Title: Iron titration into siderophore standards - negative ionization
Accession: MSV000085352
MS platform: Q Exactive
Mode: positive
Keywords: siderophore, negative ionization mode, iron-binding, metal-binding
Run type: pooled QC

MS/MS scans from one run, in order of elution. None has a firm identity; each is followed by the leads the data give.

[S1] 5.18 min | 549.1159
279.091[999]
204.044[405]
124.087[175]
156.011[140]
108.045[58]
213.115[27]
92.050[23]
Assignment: Unassigned.

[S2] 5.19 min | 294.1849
276.175[999] <C20H22N+ (H2O lost)>
231.117[321] <C18H15+ (C2H9NO lost)>
294.185[306] <precursor>
216.094[184] <C17H12+•>
191.086[105] <C15H11+ (C5H13NO lost)>
84.081[83] <C5H10N+>
205.102[77] <C16H13+ (C4H11NO lost)>
215.086[40]
117.070[29]
233.133[24]
153.070[21]
203.085[20]
Assignment: [M+H]+ of C20H23NO, probably E-10-Hydroxyamitriptyline, CN(C)CCC=C1c2ccccc2CC(O)c2ccccc21. Class: Dibenzocycloheptenes. Estimated probability 0.74.
Ranked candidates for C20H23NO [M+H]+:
74% E-10-Hydroxyamitriptyline, CN(C)CCC=C1c2ccccc2CC(O)c2ccccc21
4% CN(C)CCCC1(O)C=c2ccccc2=Cc2ccccc21
4% CN(C)CCCC1(O)c2ccccc2C=Cc2ccccc21
18% something else

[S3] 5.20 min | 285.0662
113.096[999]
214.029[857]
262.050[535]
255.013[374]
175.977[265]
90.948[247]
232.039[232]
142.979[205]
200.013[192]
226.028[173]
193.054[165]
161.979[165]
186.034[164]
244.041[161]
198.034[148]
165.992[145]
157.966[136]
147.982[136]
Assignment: No confident match or formula.

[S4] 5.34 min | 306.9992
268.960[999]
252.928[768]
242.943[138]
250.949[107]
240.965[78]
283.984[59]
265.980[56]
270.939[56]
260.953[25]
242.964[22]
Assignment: Likely inorganic or metal-containing ion. Estimated probability 0.80.

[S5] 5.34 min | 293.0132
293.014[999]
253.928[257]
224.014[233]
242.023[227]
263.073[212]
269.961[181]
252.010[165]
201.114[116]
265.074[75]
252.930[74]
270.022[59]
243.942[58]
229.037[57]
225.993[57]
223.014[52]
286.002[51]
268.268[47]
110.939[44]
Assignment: The ion is C9H10N4NaO2S2+. Another ion of the same compound would help confirm this.

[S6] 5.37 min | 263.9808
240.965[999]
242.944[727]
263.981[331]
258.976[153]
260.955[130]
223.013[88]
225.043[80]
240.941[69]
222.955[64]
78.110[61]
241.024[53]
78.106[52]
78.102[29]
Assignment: Likely inorganic or metal-containing ion. Estimated probability 0.80.

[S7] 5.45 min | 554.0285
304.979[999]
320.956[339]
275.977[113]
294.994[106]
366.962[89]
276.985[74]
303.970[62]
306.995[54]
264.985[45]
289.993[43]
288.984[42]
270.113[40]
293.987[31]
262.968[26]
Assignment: Likely inorganic or metal-containing ion. Estimated probability 0.80.

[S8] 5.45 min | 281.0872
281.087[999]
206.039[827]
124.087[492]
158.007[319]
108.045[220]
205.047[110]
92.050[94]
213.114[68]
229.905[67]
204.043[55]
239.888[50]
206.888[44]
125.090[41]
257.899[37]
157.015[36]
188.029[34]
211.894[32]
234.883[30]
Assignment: Unassigned.
